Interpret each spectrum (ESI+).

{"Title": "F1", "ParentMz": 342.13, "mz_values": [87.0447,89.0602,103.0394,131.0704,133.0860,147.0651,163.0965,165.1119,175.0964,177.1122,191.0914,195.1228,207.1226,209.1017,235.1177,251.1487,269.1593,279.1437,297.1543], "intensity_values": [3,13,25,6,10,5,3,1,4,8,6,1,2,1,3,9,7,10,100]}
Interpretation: Low-mass fragments fit 131.0704 C6H11O3+, 103.0394 C4H7O3+, 89.0602 C4H9O2+. Eluted at 150 s.

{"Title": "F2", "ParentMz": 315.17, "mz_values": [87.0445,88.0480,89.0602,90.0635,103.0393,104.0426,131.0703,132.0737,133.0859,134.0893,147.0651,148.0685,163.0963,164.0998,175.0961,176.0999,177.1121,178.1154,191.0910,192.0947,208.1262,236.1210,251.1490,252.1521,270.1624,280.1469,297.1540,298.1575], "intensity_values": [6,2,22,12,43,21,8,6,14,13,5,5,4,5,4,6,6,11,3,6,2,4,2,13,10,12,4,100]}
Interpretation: Low-mass fragments fit 131.0703 C6H11O3+, 103.0393 C4H7O3+, 89.0602 C4H9O2+. Commonly read as 89.0602 (polyethylene glycol unit), though other structures fit. Eluted at 151 s.

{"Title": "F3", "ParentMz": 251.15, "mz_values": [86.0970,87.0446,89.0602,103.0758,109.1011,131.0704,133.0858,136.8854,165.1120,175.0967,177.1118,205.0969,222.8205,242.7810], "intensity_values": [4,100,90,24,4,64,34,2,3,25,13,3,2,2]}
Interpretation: Low-mass fragments fit 131.0704 C6H11O3+, 89.0602 C4H9O2+, 87.0446 C4H7O2+. Commonly read as 89.0602 (polyethylene glycol unit), though other structures fit. Eluted at 152 s.

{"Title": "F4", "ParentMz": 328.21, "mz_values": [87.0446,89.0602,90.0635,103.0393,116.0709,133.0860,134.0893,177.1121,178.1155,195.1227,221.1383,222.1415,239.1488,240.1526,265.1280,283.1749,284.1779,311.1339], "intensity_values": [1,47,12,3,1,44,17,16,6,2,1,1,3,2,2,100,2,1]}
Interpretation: Low-mass fragments fit 89.0602 C4H9O2+. Commonly read as 89.0602 (polyethylene glycol unit), though other structures fit. Eluted at 160 s.

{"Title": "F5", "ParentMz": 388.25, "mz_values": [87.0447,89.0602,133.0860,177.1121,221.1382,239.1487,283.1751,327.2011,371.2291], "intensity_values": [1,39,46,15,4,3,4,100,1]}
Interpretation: Low-mass fragments fit 89.0602 C4H9O2+. Commonly read as 89.0602 (polyethylene glycol unit), though other structures fit. Eluted at 164 s.

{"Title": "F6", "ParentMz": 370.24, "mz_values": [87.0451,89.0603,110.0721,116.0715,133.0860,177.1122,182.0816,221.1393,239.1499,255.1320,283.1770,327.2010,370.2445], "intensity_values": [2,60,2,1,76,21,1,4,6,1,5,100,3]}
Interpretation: Low-mass fragments fit 89.0603 C4H9O2+. Commonly read as 89.0603 (polyethylene glycol unit), though other structures fit. Eluted at 164 s.

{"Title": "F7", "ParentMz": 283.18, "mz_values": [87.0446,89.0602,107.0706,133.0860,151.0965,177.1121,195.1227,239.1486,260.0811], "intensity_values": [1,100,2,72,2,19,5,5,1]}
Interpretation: Low-mass fragments fit 89.0602 C4H9O2+. Commonly read as 89.0602 (polyethylene glycol unit), though other structures fit. Eluted at 165 s.

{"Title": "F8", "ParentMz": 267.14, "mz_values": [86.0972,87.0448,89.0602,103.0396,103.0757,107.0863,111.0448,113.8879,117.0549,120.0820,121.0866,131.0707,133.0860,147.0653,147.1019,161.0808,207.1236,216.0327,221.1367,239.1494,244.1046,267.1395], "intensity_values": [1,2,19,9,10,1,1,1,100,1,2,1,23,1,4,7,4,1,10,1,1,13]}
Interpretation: Low-mass fragments fit 103.0757 C5H11O2+, 89.0602 C4H9O2+. Commonly read as 89.0602 (polyethylene glycol unit), though other structures fit. Eluted at 167 s.

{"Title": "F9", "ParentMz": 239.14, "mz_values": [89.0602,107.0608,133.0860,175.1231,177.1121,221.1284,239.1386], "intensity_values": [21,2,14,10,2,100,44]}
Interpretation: Low-mass fragments fit 89.0602 C4H9O2+. Commonly read as 89.0602 (polyethylene glycol unit), though other structures fit. Eluted at 169 s.

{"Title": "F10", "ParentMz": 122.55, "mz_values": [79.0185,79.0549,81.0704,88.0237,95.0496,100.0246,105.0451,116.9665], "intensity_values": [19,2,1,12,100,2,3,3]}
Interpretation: Unknown. Eluted at 169 s.

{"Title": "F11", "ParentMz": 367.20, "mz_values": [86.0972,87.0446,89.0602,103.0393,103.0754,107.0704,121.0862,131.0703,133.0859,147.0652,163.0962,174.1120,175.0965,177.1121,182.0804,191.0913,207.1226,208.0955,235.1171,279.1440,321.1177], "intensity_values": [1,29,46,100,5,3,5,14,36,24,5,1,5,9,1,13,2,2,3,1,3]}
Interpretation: Low-mass fragments fit 103.0393 C4H7O3+, 89.0602 C4H9O2+, 87.0446 C4H7O2+. Commonly read as 89.0602 (polyethylene glycol unit), though other structures fit. Eluted at 171 s.

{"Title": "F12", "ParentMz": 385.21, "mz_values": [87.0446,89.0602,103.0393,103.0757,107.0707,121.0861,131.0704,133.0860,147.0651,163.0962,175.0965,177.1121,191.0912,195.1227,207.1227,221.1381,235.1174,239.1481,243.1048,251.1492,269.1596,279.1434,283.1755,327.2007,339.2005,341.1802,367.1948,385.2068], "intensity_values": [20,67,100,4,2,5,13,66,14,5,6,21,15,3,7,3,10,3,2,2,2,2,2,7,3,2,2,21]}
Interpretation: Low-mass fragments fit 103.0393 C4H7O3+, 89.0602 C4H9O2+, 87.0446 C4H7O2+. Commonly read as 89.0602 (polyethylene glycol unit), though other structures fit. Eluted at 172 s.

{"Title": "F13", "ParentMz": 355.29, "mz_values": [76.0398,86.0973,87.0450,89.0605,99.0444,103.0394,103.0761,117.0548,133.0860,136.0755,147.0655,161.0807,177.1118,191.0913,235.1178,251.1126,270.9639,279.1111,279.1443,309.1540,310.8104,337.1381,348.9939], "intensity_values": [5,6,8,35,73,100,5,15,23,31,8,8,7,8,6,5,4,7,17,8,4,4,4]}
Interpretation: Low-mass fragments fit 103.0394 C4H7O3+, 99.0444 C5H7O2+, 89.0605 C4H9O2+. Commonly read as 89.0605 (polyethylene glycol unit), though other structures fit. Eluted at 174 s.

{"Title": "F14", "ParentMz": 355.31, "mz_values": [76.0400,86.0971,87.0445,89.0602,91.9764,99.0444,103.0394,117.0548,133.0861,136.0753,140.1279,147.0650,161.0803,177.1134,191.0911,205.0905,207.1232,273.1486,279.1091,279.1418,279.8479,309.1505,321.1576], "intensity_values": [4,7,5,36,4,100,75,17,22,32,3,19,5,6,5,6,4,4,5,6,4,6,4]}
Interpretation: Low-mass fragments fit 103.0394 C4H7O3+, 99.0444 C5H7O2+, 89.0602 C4H9O2+. Commonly read as 89.0602 (polyethylene glycol unit), though other structures fit. Eluted at 175 s.

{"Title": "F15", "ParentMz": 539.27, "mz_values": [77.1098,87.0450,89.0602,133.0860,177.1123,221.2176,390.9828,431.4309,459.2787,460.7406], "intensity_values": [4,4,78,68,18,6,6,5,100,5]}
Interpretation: Low-mass fragments fit 89.0602 C4H9O2+. Commonly read as 89.0602 (polyethylene glycol unit), though other structures fit. Eluted at 177 s.

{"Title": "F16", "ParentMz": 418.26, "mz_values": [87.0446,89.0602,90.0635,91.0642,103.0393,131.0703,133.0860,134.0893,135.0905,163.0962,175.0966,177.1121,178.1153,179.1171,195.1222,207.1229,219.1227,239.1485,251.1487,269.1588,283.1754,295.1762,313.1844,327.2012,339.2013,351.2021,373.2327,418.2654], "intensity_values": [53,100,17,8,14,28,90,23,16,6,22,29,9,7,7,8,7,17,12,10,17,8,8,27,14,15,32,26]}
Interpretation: Low-mass fragments fit 131.0703 C6H11O3+, 89.0602 C4H9O2+, 87.0446 C4H7O2+. Commonly read as 89.0602 (polyethylene glycol unit), though other structures fit. Eluted at 179 s.

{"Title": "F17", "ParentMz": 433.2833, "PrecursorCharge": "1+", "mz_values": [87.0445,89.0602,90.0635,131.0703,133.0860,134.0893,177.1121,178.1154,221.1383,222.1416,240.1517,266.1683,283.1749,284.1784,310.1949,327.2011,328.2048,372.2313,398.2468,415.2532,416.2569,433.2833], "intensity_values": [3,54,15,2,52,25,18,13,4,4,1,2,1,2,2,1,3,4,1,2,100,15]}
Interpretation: Tentative composition C18H42NO10+. What was isolated is the M+1 isotope of that ion. Eluted at 182 s.

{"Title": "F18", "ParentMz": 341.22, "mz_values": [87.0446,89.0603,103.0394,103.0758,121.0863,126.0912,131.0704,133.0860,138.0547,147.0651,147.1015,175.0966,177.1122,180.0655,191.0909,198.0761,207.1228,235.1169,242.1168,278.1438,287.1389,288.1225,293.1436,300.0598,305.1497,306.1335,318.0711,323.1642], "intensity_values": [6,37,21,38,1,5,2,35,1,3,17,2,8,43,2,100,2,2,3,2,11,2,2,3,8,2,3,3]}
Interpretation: Low-mass fragments fit 103.0758 C5H11O2+, 103.0394 C4H7O3+, 89.0603 C4H9O2+. Commonly read as 89.0603 (polyethylene glycol unit), though other structures fit. Eluted at 188 s.

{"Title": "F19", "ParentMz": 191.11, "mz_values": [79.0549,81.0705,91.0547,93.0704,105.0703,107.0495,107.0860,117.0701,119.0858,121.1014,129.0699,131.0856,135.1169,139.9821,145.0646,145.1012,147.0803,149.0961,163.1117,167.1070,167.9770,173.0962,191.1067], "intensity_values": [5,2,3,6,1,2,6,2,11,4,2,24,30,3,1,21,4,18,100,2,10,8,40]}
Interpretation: Unassigned. Eluted at 188 s.

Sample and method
Sample origin: Homo sapiens
Instrument: Q Exactive
This injection: material: feces; method: Q Exactive
Dataset: AMG SeedGrant
Keywords: fecal, American gut, uk gut
